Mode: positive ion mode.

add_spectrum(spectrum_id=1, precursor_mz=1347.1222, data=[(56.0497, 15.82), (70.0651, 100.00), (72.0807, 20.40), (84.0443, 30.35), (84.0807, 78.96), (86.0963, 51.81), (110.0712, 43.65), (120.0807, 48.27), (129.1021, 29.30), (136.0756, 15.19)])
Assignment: Low-mass fragments fit 136.0756 C8H10NO+, 129.1021 C6H13N2O+, 120.0807 C8H10N+, 110.0712 C5H8N3+, 86.0963 C5H12N+, 84.0807 C5H10N+, 84.0443 C4H6NO+, 72.0807 C4H10N+, 70.0651 C4H8N+, 56.0497 C3H6N+. Possible markers: 136.0756 (tyrosine immonium), 120.0807 (phenylalanine immonium), 110.0712 (histidine immonium). RT = 309 s

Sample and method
Organism: Mus musculus
MS platform: Q Exactive
Sample: material: blood serum; extract: 70% methanol
Study: BAAT knockout mouse metabolome
